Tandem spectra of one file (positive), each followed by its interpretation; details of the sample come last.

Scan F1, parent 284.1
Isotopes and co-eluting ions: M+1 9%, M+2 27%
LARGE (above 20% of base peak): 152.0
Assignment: Best ion formula, uncertain: C10H14N5O5+. This scan alone may not settle the call. Retention time: 709 s. Energy setting: 35.

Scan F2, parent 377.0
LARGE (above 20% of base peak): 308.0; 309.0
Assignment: Likely inorganic or metal-containing ion. This scan alone may not settle the call. Retention time: 768 s. Energy setting: 35.

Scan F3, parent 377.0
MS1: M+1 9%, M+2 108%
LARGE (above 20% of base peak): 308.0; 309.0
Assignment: Likely inorganic or metal-containing ion. This scan alone may not settle the call. Retention time: 765 s. Energy setting: 35.

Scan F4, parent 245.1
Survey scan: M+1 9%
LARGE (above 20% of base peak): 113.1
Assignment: The ion is C9H13N2O6+. This scan alone may not settle the call. Retention time: 704 s. Energy setting: 35.

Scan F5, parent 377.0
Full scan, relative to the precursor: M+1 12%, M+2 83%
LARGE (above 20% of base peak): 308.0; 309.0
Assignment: Likely inorganic or metal-containing ion. This scan alone may not settle the call. Retention time: 795 s. Energy setting: 35.

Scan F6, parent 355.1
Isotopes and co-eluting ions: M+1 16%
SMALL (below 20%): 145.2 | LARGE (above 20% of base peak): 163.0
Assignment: The ion is C16H19O9+. This scan alone may not settle the call. Retention time: 825 s. Energy setting: 35.

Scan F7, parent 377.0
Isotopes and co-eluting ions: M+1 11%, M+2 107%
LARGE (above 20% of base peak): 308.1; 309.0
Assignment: Likely inorganic or metal-containing ion. This scan alone may not settle the call. Retention time: 781 s. Energy setting: 35.

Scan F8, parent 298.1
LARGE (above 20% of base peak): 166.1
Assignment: Best ion formula, uncertain: C11H16N5O5+. This scan alone may not settle the call. Retention time: 797 s. Energy setting: 35.

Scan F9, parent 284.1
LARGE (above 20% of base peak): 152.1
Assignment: Best ion formula, uncertain: C10H14N5O5+. This scan alone may not settle the call. Retention time: 699 s. Energy setting: 35.

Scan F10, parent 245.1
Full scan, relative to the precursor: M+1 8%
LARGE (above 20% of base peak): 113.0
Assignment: The ion is C9H13N2O6+. This scan alone may not settle the call. Retention time: 703 s. Energy setting: 35.

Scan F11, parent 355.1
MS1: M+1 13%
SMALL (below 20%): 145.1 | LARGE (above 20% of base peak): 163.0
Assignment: Best ion formula, uncertain: C16H19O9+. Retention time: 824 s. Energy setting: 35.
Ranked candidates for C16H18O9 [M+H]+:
- Chlorogenic Acid, O=C(C=Cc1ccc(O)c(O)c1)OC1CC(O)(C(=O)O)CC(O)C1O 26%
- other 74%

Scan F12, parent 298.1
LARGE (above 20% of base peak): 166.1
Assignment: Best ion formula, uncertain: C11H16N5O5+. This scan alone may not settle the call. Retention time: 798 s. Energy setting: 35.

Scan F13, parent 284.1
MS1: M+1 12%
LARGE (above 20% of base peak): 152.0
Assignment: Best ion formula, uncertain: C10H14N5O5+. This scan alone may not settle the call. Retention time: 706 s. Energy setting: 35.
Ranked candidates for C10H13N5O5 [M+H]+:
- Guanosine, Nc1nc2c(ncn2C2OC(CO)C(O)C2O)c(=O)[nH]1 21%
- Crotonoside, Nc1nc(O)nc2c1ncn2C1OC(CO)C(O)C1O 3%
- other 76%

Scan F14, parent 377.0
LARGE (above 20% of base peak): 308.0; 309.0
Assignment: Likely inorganic or metal-containing ion. This scan alone may not settle the call. Retention time: 808 s. Energy setting: 35.

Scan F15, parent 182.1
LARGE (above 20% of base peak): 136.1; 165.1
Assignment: Best ion formula, uncertain: C9H12NO3+. Retention time: 723 s. Energy setting: 35.

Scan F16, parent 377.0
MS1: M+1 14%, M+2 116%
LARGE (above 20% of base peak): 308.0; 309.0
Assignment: Likely inorganic or metal-containing ion. This scan alone may not settle the call. Retention time: 777 s. Energy setting: 35.

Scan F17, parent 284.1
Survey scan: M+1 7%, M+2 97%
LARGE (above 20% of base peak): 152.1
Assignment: Best ion formula, uncertain: C10H14N5O5+. This scan alone may not settle the call. Retention time: 708 s. Energy setting: 35.

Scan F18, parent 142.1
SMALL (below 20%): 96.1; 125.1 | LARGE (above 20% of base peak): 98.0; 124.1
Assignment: The ion is C6H12N3O+. This scan alone may not settle the call. Retention time: 826 s. Energy setting: 35.

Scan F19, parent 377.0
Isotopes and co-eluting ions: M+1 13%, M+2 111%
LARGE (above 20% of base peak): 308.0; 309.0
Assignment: Likely inorganic or metal-containing ion. This scan alone may not settle the call. Retention time: 810 s. Energy setting: 35.

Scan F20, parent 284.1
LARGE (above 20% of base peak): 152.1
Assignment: Best ion formula, uncertain: C10H14N5O5+. This scan alone may not settle the call. Retention time: 696 s. Energy setting: 35.
Ranked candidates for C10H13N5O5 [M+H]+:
- Guanosine, Nc1nc2c(ncn2C2OC(CO)C(O)C2O)c(=O)[nH]1 21%
- Crotonoside, Nc1nc(O)nc2c1ncn2C1OC(CO)C(O)C1O 3%
- other 76%

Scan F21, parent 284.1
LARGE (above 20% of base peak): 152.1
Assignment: Best ion formula, uncertain: C10H14N5O5+. This scan alone may not settle the call. Retention time: 698 s. Energy setting: 35.
Ranked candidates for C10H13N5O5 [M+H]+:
- Guanosine, Nc1nc2c(ncn2C2OC(CO)C(O)C2O)c(=O)[nH]1 21%
- Crotonoside, Nc1nc(O)nc2c1ncn2C1OC(CO)C(O)C1O 3%
- other 76%

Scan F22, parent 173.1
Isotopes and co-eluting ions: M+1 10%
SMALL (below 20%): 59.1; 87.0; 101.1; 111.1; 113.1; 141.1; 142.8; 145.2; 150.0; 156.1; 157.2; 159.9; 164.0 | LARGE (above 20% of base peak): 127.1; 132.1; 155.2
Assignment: Best ion formula, uncertain: C8H17N2O2+. Another ion of the same compound would help confirm this. Retention time: 740 s. Energy setting: 35.

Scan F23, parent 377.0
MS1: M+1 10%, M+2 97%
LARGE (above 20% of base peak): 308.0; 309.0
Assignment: Likely inorganic or metal-containing ion. This scan alone may not settle the call. Retention time: 762 s. Energy setting: 35.

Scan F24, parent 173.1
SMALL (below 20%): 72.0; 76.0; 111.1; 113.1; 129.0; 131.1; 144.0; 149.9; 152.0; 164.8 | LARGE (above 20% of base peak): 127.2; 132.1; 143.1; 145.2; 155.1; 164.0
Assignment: Best ion formula, uncertain: C8H17N2O2+. Another ion of the same compound would help confirm this. Retention time: 716 s. Energy setting: 35.

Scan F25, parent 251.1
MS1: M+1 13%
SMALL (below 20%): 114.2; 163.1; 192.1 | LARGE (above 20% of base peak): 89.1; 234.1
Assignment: Best ion formula, uncertain: C13H19N2O3+. This scan alone may not settle the call. Retention time: 833 s. Energy setting: 35.

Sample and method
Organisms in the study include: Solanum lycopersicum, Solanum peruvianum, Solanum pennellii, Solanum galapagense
Mass spectrometer: LTQ-FT (Thermo Fisher Scientific)
Sample: tissue: fruit; organism: Solanum pennellii; cultivar: LA0716
Project: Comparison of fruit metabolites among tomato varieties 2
